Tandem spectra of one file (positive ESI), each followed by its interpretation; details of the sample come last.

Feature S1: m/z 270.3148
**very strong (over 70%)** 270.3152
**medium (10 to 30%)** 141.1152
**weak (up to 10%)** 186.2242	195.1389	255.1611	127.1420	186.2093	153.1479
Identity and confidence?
Ion formula probably C18H40N+. RT = 0.1 min

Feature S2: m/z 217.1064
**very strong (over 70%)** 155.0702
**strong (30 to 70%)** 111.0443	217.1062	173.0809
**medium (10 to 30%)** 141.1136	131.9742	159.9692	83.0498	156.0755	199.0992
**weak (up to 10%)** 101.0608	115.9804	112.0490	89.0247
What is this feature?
Ion formula probably C10H17O5+. This scan alone may not settle the call. (p = 0.86). RT = 0.1 min.
Annotated peaks: 217.1062: precursor | 173.0809: C8H13O4+ | 155.0702: C8H11O3+ | 111.0443: C6H7O2+ | 101.0608: C5H9O2+ | 83.0498: C5H7O+

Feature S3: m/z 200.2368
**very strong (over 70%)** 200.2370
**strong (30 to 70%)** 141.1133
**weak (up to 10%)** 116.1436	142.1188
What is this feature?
Ion formula probably C13H30N+. RT = 0.3 min

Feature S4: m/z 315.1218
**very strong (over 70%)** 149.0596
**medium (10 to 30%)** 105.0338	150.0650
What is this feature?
[M+H]+ of C18H18O5, probably Diethylene glycol dibenzoate, O=C(OCCOCCOC(=O)c1ccccc1)c1ccccc1. (p = 0.84). RT = 0.6 min.
Candidates for C18H18O5 [M+H]+, with the chance of each: 0.84 Diethylene glycol dibenzoate, O=C(OCCOCCOC(=O)c1ccccc1)c1ccccc1 | 0.16 not listed
Annotated peaks: 149.0596: C9H9O2+ | 105.0338: C7H5O+ benzoyl

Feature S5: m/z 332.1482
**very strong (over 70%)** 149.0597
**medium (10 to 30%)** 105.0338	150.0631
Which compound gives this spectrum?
[M+NH4]+ of C18H18O5; probably Diethylene glycol dibenzoate, O=C(OCCOCCOC(=O)c1ccccc1)c1ccccc1 or a near isomer. Class: Benzene and substituted derivatives. (p = 0.89). RT = 0.7 min.
Candidates for C18H18O5 [M+NH4]+, with the chance of each: 0.49 Diethylene glycol dibenzoate, O=C(OCCOCCOC(=O)c1ccccc1)c1ccccc1 | 0.51 not listed
Annotated peaks: 149.0597: C9H9O2+ | 105.0338: C7H5O+

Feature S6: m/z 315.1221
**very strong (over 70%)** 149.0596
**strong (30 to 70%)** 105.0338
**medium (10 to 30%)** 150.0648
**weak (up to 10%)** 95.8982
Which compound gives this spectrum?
[M+H]+ of C18H18O5, probably Diethylene glycol dibenzoate, O=C(OCCOCCOC(=O)c1ccccc1)c1ccccc1. (p = 0.84). RT = 1.0 min.
Candidates for C18H18O5 [M+H]+, with the chance of each: 0.84 Diethylene glycol dibenzoate, O=C(OCCOCCOC(=O)c1ccccc1)c1ccccc1 | 0.16 not listed
Annotated peaks: 149.0596: C9H9O2+ | 105.0338: C7H5O+ benzoyl

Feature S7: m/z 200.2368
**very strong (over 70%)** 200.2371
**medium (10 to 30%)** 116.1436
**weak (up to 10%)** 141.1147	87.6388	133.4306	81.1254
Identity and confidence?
Ion formula probably C13H30N+. Class: Organonitrogen compounds. (p = 0.85). RT = 1.1 min.
Annotated peaks: 200.2371: precursor | 116.1436: C7H18N+

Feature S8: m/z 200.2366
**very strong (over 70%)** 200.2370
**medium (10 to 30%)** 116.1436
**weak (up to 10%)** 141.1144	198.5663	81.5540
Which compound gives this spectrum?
Ion formula probably C13H30N+. Class: Organonitrogen compounds. (p = 0.85). RT = 1.2 min.
Annotated peaks: 200.2370: precursor | 116.1436: C7H18N+

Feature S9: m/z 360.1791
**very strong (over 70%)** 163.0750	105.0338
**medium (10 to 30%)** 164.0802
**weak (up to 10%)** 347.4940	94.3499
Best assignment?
Tentatively Di(propylene glycol) dibenzoate, CC(COCC(C)OC(=O)c1ccccc1)OC(=O)c1ccccc1 (C20H22O5, [M+NH4]+). Class: Benzene and substituted derivatives. (p = 0.63). RT = 1.3 min.
Candidates for C20H22O5 [M+NH4]+, with the chance of each: 0.63 Di(propylene glycol) dibenzoate, CC(COCC(C)OC(=O)c1ccccc1)OC(=O)c1ccccc1 | 0.14 2-(2-benzoyloxypropoxy)propyl benzoate, CC(COC(=O)c1ccccc1)OCC(C)OC(=O)c1ccccc1 | 0.06 2-(1-benzoyloxypropan-2-yloxy)propyl benzoate, CC(COC(=O)c1ccccc1)OC(C)COC(=O)c1ccccc1 | 0.04 3-(3-benzoyloxypropoxy)propyl benzoate, O=C(OCCCOCCCOC(=O)c1ccccc1)c1ccccc1 | 0.13 not listed
Annotated peaks: 163.0750: C10H11O2+ | 105.0338: C7H5O+

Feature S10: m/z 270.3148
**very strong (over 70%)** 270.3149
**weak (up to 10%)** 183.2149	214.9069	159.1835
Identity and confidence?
Ion formula probably C18H40N+. RT = 1.4 min

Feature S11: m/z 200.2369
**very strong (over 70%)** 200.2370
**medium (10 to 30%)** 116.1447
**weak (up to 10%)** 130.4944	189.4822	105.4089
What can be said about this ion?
Ion formula C13H30N+; adduct and structure open. This scan alone may not settle the call. (p = 0.93). RT = 1.5 min.
Annotated peaks: 200.2370: precursor | 116.1447: C7H18N+

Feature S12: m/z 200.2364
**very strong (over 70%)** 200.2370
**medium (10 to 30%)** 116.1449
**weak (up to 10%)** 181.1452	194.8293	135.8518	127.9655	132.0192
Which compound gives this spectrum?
Ion formula probably C13H30N+. (p = 0.68). RT = 1.6 min.
Annotated peaks: 200.2370: precursor | 116.1449: C7H18N+

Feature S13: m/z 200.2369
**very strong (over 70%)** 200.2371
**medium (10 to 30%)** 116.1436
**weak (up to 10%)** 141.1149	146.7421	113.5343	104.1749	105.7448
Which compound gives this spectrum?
Ion formula probably C13H30N+. Class: Organonitrogen compounds. (p = 0.85). RT = 1.7 min.
Annotated peaks: 200.2371: precursor | 116.1436: C7H18N+

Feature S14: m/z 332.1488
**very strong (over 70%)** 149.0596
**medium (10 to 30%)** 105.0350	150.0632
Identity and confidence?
[M+NH4]+ of C18H18O5; probably Diethylene glycol dibenzoate, O=C(OCCOCCOC(=O)c1ccccc1)c1ccccc1 or a near isomer. Class: Benzene and substituted derivatives. (p = 0.89). RT = 1.9 min.
Candidates for C18H18O5 [M+NH4]+, with the chance of each: 0.49 Diethylene glycol dibenzoate, O=C(OCCOCCOC(=O)c1ccccc1)c1ccccc1 | 0.51 not listed
Annotated peaks: 149.0596: C9H9O2+ | 105.0350: C7H5O+

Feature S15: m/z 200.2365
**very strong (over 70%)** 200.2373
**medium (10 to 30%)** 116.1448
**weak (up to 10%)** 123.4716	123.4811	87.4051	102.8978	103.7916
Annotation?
Ion formula C13H30N+; adduct and structure open. This scan alone may not settle the call. RT = 2.0 min

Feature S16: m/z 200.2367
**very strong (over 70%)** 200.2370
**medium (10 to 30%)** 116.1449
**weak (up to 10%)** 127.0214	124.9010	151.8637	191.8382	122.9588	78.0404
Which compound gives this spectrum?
Ion formula probably C13H30N+. RT = 2.8 min

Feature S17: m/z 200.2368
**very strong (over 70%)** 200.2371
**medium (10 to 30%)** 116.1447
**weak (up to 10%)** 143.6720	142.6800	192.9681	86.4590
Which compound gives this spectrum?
Ion formula C13H30N+; adduct and structure open. This scan alone may not settle the call. RT = 2.9 min

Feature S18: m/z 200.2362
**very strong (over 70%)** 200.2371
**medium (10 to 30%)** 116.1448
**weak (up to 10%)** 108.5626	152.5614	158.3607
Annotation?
Ion formula C13H30N+; adduct and structure open. This scan alone may not settle the call. (p = 0.91). RT = 3.0 min.
Annotated peaks: 200.2371: precursor | 116.1448: C7H18N+

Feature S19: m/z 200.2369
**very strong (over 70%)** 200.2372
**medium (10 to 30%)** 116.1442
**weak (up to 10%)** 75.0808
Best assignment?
Ion formula C13H30N+; adduct and structure open. This scan alone may not settle the call. (p = 0.91). RT = 3.1 min.
Annotated peaks: 200.2372: precursor | 116.1442: C7H18N+

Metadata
Mass spectrometer: Q Exactive
Study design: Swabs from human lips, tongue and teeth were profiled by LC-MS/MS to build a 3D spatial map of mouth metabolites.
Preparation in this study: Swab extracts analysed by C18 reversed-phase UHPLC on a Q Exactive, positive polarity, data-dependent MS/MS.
Method: C18 RP-UHPLC, Q Exactive, positive mode
Run type: standard
Study: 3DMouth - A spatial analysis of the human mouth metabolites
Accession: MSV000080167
